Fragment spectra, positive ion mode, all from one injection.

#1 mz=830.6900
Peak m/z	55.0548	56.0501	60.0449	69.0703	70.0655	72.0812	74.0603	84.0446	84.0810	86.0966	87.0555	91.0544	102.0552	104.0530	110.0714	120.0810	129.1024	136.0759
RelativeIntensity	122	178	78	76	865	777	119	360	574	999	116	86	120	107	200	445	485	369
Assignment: Fragments with one fitting formula: 136.0759 C8H10NO+, 129.1024 C6H13N2O+, 120.0810 C8H10N+, 110.0714 C5H8N3+, 102.0552 C4H8NO2+, 91.0544 C7H7+, 87.0555 C3H7N2O+, 86.0966 C5H12N+, 84.0810 C5H10N+, 84.0446 C4H6NO+, 74.0603 C3H8NO+, 72.0812 C4H10N+, 70.0655 C4H8N+, 69.0703 C5H9+, 60.0449 C2H6NO+, 56.0501 C3H6N+, 55.0548 C4H7+. Formula: undetermined. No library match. RT = 4.5 min

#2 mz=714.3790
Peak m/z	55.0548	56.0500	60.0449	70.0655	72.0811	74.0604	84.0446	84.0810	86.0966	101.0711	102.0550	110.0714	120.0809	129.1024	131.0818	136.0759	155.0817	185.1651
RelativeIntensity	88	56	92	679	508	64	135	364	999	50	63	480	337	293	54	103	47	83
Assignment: Fragments with one fitting formula: 136.0759 C8H10NO+, 131.0818 C5H11N2O2+, 129.1024 C6H13N2O+, 120.0809 C8H10N+, 110.0714 C5H8N3+, 102.0550 C4H8NO2+, 86.0966 C5H12N+, 84.0810 C5H10N+, 84.0446 C4H6NO+, 74.0604 C3H8NO+, 72.0811 C4H10N+, 70.0655 C4H8N+, 60.0449 C2H6NO+, 56.0500 C3H6N+, 55.0548 C4H7+. Formula: undetermined. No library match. RT = 4.5 min

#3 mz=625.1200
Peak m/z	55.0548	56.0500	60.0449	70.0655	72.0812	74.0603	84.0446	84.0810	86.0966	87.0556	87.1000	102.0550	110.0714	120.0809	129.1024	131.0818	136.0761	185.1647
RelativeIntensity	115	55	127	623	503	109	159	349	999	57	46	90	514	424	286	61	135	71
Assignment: Fragments with one fitting formula: 136.0761 C8H10NO+, 131.0818 C5H11N2O2+, 129.1024 C6H13N2O+, 120.0809 C8H10N+, 110.0714 C5H8N3+, 102.0550 C4H8NO2+, 87.0556 C3H7N2O+, 86.0966 C5H12N+, 84.0810 C5H10N+, 84.0446 C4H6NO+, 74.0603 C3H8NO+, 72.0812 C4H10N+, 70.0655 C4H8N+, 60.0449 C2H6NO+, 56.0500 C3H6N+, 55.0548 C4H7+. Formula: undetermined. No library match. RT = 4.5 min

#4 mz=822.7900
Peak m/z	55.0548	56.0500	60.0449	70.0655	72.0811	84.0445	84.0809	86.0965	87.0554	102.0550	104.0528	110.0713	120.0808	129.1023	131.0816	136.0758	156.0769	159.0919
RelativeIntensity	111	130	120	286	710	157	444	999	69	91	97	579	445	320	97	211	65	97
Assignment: Fragments with one fitting formula: 159.0919 C10H11N2+, 156.0769 C6H10N3O2+, 136.0758 C8H10NO+, 131.0816 C5H11N2O2+, 129.1023 C6H13N2O+, 120.0808 C8H10N+, 110.0713 C5H8N3+, 102.0550 C4H8NO2+, 87.0554 C3H7N2O+, 86.0965 C5H12N+, 84.0809 C5H10N+, 84.0445 C4H6NO+, 72.0811 C4H10N+, 70.0655 C4H8N+, 60.0449 C2H6NO+, 56.0500 C3H6N+, 55.0548 C4H7+. Formula: undetermined. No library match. RT = 4.6 min

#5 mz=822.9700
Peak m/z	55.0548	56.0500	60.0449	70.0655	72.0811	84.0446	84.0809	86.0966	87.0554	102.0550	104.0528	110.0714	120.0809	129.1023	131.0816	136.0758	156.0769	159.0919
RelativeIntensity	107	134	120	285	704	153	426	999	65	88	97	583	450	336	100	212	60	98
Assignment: Fragments with one fitting formula: 159.0919 C10H11N2+, 156.0769 C6H10N3O2+, 136.0758 C8H10NO+, 131.0816 C5H11N2O2+, 129.1023 C6H13N2O+, 120.0809 C8H10N+, 110.0714 C5H8N3+, 102.0550 C4H8NO2+, 87.0554 C3H7N2O+, 86.0966 C5H12N+, 84.0809 C5H10N+, 84.0446 C4H6NO+, 72.0811 C4H10N+, 70.0655 C4H8N+, 60.0449 C2H6NO+, 56.0500 C3H6N+, 55.0548 C4H7+. Formula: undetermined. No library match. RT = 4.6 min

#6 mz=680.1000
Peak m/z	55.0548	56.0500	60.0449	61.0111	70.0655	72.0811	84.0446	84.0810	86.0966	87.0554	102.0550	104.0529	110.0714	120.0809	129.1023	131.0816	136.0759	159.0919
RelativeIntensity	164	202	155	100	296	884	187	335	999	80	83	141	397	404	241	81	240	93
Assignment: Fragments with one fitting formula: 159.0919 C10H11N2+, 136.0759 C8H10NO+, 131.0816 C5H11N2O2+, 129.1023 C6H13N2O+, 120.0809 C8H10N+, 110.0714 C5H8N3+, 102.0550 C4H8NO2+, 87.0554 C3H7N2O+, 86.0966 C5H12N+, 84.0810 C5H10N+, 84.0446 C4H6NO+, 72.0811 C4H10N+, 70.0655 C4H8N+, 60.0449 C2H6NO+, 56.0500 C3H6N+, 55.0548 C4H7+. Ranked ion formulas (unconfirmed): C20H31N3O19PS+ (100% of fragment height). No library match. RT = 4.6 min

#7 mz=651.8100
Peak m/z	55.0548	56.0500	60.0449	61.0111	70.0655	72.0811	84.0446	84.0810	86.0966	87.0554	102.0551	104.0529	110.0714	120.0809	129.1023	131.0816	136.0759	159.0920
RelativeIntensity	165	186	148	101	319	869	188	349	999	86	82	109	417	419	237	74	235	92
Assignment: Fragments with one fitting formula: 159.0920 C10H11N2+, 136.0759 C8H10NO+, 131.0816 C5H11N2O2+, 129.1023 C6H13N2O+, 120.0809 C8H10N+, 110.0714 C5H8N3+, 102.0551 C4H8NO2+, 87.0554 C3H7N2O+, 86.0966 C5H12N+, 84.0810 C5H10N+, 84.0446 C4H6NO+, 72.0811 C4H10N+, 70.0655 C4H8N+, 60.0449 C2H6NO+, 56.0500 C3H6N+, 55.0548 C4H7+. Formula: undetermined. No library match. RT = 4.6 min

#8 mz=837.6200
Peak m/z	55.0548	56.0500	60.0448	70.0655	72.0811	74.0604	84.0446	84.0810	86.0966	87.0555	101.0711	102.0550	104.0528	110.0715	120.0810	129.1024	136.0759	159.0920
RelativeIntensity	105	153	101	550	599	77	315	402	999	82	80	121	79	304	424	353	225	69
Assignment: Fragments with one fitting formula: 159.0920 C10H11N2+, 136.0759 C8H10NO+, 129.1024 C6H13N2O+, 120.0810 C8H10N+, 110.0715 C5H8N3+, 102.0550 C4H8NO2+, 101.0711 C4H9N2O+, 87.0555 C3H7N2O+, 86.0966 C5H12N+, 84.0810 C5H10N+, 84.0446 C4H6NO+, 74.0604 C3H8NO+, 72.0811 C4H10N+, 70.0655 C4H8N+, 60.0448 C2H6NO+, 56.0500 C3H6N+, 55.0548 C4H7+. Formula: undetermined. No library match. RT = 4.6 min

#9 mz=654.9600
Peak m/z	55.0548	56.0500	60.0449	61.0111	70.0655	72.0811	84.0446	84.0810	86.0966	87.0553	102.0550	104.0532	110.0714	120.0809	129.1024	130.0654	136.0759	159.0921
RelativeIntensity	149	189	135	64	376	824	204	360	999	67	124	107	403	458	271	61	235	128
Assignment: Fragments with one fitting formula: 159.0921 C10H11N2+, 136.0759 C8H10NO+, 130.0654 C9H8N+, 129.1024 C6H13N2O+, 120.0809 C8H10N+, 110.0714 C5H8N3+, 102.0550 C4H8NO2+, 87.0553 C3H7N2O+, 86.0966 C5H12N+, 84.0810 C5H10N+, 84.0446 C4H6NO+, 72.0811 C4H10N+, 70.0655 C4H8N+, 60.0449 C2H6NO+, 56.0500 C3H6N+, 55.0548 C4H7+. Formula: undetermined. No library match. RT = 4.6 min

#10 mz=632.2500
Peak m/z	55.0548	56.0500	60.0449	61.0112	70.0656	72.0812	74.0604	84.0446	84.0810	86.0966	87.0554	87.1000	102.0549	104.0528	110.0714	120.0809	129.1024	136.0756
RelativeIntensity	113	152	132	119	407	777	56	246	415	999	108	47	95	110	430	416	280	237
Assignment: Fragments with one fitting formula: 129.1024 C6H13N2O+, 120.0809 C8H10N+, 110.0714 C5H8N3+, 102.0549 C4H8NO2+, 87.0554 C3H7N2O+, 86.0966 C5H12N+, 84.0810 C5H10N+, 84.0446 C4H6NO+, 74.0604 C3H8NO+, 72.0812 C4H10N+, 70.0656 C4H8N+, 60.0449 C2H6NO+, 56.0500 C3H6N+, 55.0548 C4H7+. Formula: undetermined. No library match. RT = 4.6 min

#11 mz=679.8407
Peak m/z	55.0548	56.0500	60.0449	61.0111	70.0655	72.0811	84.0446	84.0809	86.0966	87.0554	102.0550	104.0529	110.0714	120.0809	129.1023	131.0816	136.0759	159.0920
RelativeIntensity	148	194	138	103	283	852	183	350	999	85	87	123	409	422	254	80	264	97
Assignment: Fragments with one fitting formula: 159.0920 C10H11N2+, 136.0759 C8H10NO+, 131.0816 C5H11N2O2+, 129.1023 C6H13N2O+, 120.0809 C8H10N+, 110.0714 C5H8N3+, 102.0550 C4H8NO2+, 87.0554 C3H7N2O+, 86.0966 C5H12N+, 84.0809 C5H10N+, 84.0446 C4H6NO+, 72.0811 C4H10N+, 70.0655 C4H8N+, 60.0449 C2H6NO+, 56.0500 C3H6N+, 55.0548 C4H7+. Formula: undetermined. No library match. RT = 4.7 min

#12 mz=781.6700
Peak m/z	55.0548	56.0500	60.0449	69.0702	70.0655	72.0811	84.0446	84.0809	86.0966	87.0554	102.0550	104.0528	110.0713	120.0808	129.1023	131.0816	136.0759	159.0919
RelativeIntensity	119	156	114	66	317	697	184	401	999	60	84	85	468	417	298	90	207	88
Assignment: Fragments with one fitting formula: 159.0919 C10H11N2+, 136.0759 C8H10NO+, 131.0816 C5H11N2O2+, 129.1023 C6H13N2O+, 120.0808 C8H10N+, 110.0713 C5H8N3+, 102.0550 C4H8NO2+, 87.0554 C3H7N2O+, 86.0966 C5H12N+, 84.0809 C5H10N+, 84.0446 C4H6NO+, 72.0811 C4H10N+, 70.0655 C4H8N+, 69.0702 C5H9+, 60.0449 C2H6NO+, 56.0500 C3H6N+, 55.0548 C4H7+. Formula: undetermined. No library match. RT = 4.7 min

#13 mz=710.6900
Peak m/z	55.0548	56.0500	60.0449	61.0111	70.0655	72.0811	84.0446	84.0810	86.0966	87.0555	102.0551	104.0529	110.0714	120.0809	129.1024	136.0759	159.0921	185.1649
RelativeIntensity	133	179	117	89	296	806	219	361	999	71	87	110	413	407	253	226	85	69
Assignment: Fragments with one fitting formula: 159.0921 C10H11N2+, 136.0759 C8H10NO+, 129.1024 C6H13N2O+, 120.0809 C8H10N+, 110.0714 C5H8N3+, 102.0551 C4H8NO2+, 87.0555 C3H7N2O+, 86.0966 C5H12N+, 84.0810 C5H10N+, 84.0446 C4H6NO+, 72.0811 C4H10N+, 70.0655 C4H8N+, 60.0449 C2H6NO+, 56.0500 C3H6N+, 55.0548 C4H7+. Formula: undetermined. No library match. RT = 4.7 min

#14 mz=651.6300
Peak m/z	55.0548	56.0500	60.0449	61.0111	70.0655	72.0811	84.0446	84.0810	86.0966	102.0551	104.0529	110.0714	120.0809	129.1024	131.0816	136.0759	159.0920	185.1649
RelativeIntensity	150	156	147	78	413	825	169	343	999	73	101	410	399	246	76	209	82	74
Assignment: Fragments with one fitting formula: 159.0920 C10H11N2+, 136.0759 C8H10NO+, 131.0816 C5H11N2O2+, 129.1024 C6H13N2O+, 120.0809 C8H10N+, 110.0714 C5H8N3+, 102.0551 C4H8NO2+, 86.0966 C5H12N+, 84.0810 C5H10N+, 84.0446 C4H6NO+, 72.0811 C4H10N+, 70.0655 C4H8N+, 60.0449 C2H6NO+, 56.0500 C3H6N+, 55.0548 C4H7+. Formula: undetermined. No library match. RT = 4.7 min

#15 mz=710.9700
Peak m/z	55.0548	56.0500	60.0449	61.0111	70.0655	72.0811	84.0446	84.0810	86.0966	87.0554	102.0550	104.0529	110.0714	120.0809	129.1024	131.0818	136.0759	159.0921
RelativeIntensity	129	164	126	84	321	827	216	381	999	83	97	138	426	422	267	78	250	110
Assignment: Fragments with one fitting formula: 159.0921 C10H11N2+, 136.0759 C8H10NO+, 131.0818 C5H11N2O2+, 129.1024 C6H13N2O+, 120.0809 C8H10N+, 110.0714 C5H8N3+, 102.0550 C4H8NO2+, 87.0554 C3H7N2O+, 86.0966 C5H12N+, 84.0810 C5H10N+, 84.0446 C4H6NO+, 72.0811 C4H10N+, 70.0655 C4H8N+, 60.0449 C2H6NO+, 56.0500 C3H6N+, 55.0548 C4H7+. Formula: undetermined. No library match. RT = 4.7 min

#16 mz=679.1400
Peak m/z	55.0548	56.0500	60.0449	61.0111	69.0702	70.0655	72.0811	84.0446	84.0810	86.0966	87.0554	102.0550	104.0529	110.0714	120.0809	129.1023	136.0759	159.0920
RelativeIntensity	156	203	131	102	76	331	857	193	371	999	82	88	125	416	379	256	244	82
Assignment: Fragments with one fitting formula: 159.0920 C10H11N2+, 136.0759 C8H10NO+, 129.1023 C6H13N2O+, 120.0809 C8H10N+, 110.0714 C5H8N3+, 102.0550 C4H8NO2+, 87.0554 C3H7N2O+, 86.0966 C5H12N+, 84.0810 C5H10N+, 84.0446 C4H6NO+, 72.0811 C4H10N+, 70.0655 C4H8N+, 69.0702 C5H9+, 60.0449 C2H6NO+, 56.0500 C3H6N+, 55.0548 C4H7+. Formula: undetermined. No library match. RT = 4.7 min

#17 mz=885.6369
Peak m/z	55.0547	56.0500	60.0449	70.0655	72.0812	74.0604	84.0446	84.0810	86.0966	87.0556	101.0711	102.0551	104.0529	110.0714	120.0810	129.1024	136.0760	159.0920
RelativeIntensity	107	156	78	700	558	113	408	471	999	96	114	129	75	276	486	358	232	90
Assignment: Fragments with one fitting formula: 159.0920 C10H11N2+, 136.0760 C8H10NO+, 129.1024 C6H13N2O+, 120.0810 C8H10N+, 110.0714 C5H8N3+, 102.0551 C4H8NO2+, 101.0711 C4H9N2O+, 87.0556 C3H7N2O+, 86.0966 C5H12N+, 84.0810 C5H10N+, 84.0446 C4H6NO+, 74.0604 C3H8NO+, 72.0812 C4H10N+, 70.0655 C4H8N+, 60.0449 C2H6NO+, 56.0500 C3H6N+, 55.0547 C4H7+. Formula: undetermined. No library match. RT = 4.8 min

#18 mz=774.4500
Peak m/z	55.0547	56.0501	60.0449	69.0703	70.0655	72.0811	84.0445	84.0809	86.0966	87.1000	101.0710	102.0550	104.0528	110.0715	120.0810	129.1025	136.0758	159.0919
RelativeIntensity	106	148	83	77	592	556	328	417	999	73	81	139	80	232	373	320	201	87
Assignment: Fragments with one fitting formula: 159.0919 C10H11N2+, 136.0758 C8H10NO+, 129.1025 C6H13N2O+, 120.0810 C8H10N+, 110.0715 C5H8N3+, 102.0550 C4H8NO2+, 101.0710 C4H9N2O+, 86.0966 C5H12N+, 84.0809 C5H10N+, 84.0445 C4H6NO+, 72.0811 C4H10N+, 70.0655 C4H8N+, 69.0703 C5H9+, 60.0449 C2H6NO+, 56.0501 C3H6N+, 55.0547 C4H7+. Formula: undetermined. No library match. RT = 4.8 min

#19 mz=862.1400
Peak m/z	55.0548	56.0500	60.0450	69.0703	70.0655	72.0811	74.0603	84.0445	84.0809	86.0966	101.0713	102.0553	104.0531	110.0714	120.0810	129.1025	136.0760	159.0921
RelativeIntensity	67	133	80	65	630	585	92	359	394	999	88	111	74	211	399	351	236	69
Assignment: Fragments with one fitting formula: 159.0921 C10H11N2+, 136.0760 C8H10NO+, 129.1025 C6H13N2O+, 120.0810 C8H10N+, 110.0714 C5H8N3+, 102.0553 C4H8NO2+, 101.0713 C4H9N2O+, 86.0966 C5H12N+, 84.0809 C5H10N+, 84.0445 C4H6NO+, 74.0603 C3H8NO+, 72.0811 C4H10N+, 70.0655 C4H8N+, 69.0703 C5H9+, 60.0450 C2H6NO+, 56.0500 C3H6N+, 55.0548 C4H7+. Formula: undetermined. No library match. RT = 4.8 min

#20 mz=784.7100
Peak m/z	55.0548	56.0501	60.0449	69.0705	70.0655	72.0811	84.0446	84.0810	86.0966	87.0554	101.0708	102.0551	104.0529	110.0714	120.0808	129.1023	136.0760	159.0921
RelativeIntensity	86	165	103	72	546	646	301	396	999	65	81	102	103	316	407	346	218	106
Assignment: Fragments with one fitting formula: 159.0921 C10H11N2+, 136.0760 C8H10NO+, 129.1023 C6H13N2O+, 120.0808 C8H10N+, 110.0714 C5H8N3+, 102.0551 C4H8NO2+, 101.0708 C4H9N2O+, 87.0554 C3H7N2O+, 86.0966 C5H12N+, 84.0810 C5H10N+, 84.0446 C4H6NO+, 72.0811 C4H10N+, 70.0655 C4H8N+, 69.0705 C5H9+, 60.0449 C2H6NO+, 56.0501 C3H6N+, 55.0548 C4H7+. Formula: undetermined. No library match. RT = 4.8 min

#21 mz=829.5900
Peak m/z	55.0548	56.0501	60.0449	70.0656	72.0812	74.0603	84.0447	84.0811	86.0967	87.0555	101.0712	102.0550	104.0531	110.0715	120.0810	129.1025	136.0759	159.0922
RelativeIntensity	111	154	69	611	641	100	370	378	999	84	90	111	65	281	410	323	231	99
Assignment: Fragments with one fitting formula: 159.0922 C10H11N2+, 136.0759 C8H10NO+, 129.1025 C6H13N2O+, 120.0810 C8H10N+, 110.0715 C5H8N3+, 102.0550 C4H8NO2+, 101.0712 C4H9N2O+, 87.0555 C3H7N2O+, 86.0967 C5H12N+, 84.0811 C5H10N+, 84.0447 C4H6NO+, 74.0603 C3H8NO+, 72.0812 C4H10N+, 70.0656 C4H8N+, 60.0449 C2H6NO+, 56.0501 C3H6N+, 55.0548 C4H7+. Formula: undetermined. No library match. RT = 4.8 min

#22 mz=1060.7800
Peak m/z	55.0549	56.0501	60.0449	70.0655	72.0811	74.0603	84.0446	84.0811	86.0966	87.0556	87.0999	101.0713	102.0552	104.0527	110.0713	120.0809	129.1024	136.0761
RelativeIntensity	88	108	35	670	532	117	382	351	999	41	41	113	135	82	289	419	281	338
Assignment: Fragments with one fitting formula: 136.0761 C8H10NO+, 129.1024 C6H13N2O+, 120.0809 C8H10N+, 110.0713 C5H8N3+, 102.0552 C4H8NO2+, 101.0713 C4H9N2O+, 86.0966 C5H12N+, 84.0811 C5H10N+, 84.0446 C4H6NO+, 74.0603 C3H8NO+, 72.0811 C4H10N+, 70.0655 C4H8N+, 56.0501 C3H6N+, 55.0549 C4H7+. Formula: undetermined. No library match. RT = 4.8 min

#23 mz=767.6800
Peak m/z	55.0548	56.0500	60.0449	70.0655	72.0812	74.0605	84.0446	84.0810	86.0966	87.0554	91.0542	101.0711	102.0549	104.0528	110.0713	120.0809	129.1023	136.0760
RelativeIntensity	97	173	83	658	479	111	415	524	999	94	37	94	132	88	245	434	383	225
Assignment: Fragments with one fitting formula: 136.0760 C8H10NO+, 129.1023 C6H13N2O+, 120.0809 C8H10N+, 110.0713 C5H8N3+, 102.0549 C4H8NO2+, 101.0711 C4H9N2O+, 87.0554 C3H7N2O+, 86.0966 C5H12N+, 84.0810 C5H10N+, 84.0446 C4H6NO+, 74.0605 C3H8NO+, 72.0812 C4H10N+, 70.0655 C4H8N+, 60.0449 C2H6NO+, 56.0500 C3H6N+, 55.0548 C4H7+. Formula: undetermined. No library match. RT = 4.9 min

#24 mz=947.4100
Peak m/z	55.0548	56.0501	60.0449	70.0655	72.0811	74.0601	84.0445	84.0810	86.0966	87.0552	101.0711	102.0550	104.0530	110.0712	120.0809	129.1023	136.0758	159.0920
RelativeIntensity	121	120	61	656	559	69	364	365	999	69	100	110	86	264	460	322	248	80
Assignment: Fragments with one fitting formula: 159.0920 C10H11N2+, 136.0758 C8H10NO+, 129.1023 C6H13N2O+, 120.0809 C8H10N+, 110.0712 C5H8N3+, 102.0550 C4H8NO2+, 101.0711 C4H9N2O+, 87.0552 C3H7N2O+, 86.0966 C5H12N+, 84.0810 C5H10N+, 84.0445 C4H6NO+, 74.0601 C3H8NO+, 72.0811 C4H10N+, 70.0655 C4H8N+, 60.0449 C2H6NO+, 56.0501 C3H6N+, 55.0548 C4H7+. Formula: undetermined. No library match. RT = 4.9 min

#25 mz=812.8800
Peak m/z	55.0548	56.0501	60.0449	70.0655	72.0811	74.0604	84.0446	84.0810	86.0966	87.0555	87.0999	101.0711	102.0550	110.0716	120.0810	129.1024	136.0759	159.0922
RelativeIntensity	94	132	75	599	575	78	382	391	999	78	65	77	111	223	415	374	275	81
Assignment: Fragments with one fitting formula: 159.0922 C10H11N2+, 136.0759 C8H10NO+, 129.1024 C6H13N2O+, 120.0810 C8H10N+, 110.0716 C5H8N3+, 102.0550 C4H8NO2+, 101.0711 C4H9N2O+, 87.0555 C3H7N2O+, 86.0966 C5H12N+, 84.0810 C5H10N+, 84.0446 C4H6NO+, 74.0604 C3H8NO+, 72.0811 C4H10N+, 70.0655 C4H8N+, 60.0449 C2H6NO+, 56.0501 C3H6N+, 55.0548 C4H7+. Formula: undetermined. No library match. RT = 5.0 min

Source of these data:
Organism: Mus musculus
MS platform: Q Exactive
Preparation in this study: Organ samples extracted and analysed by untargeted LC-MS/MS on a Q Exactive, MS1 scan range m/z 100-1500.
Sex: female
Data set: ABX 3D Mouse Plates 22-28
Keywords: 3DMouse
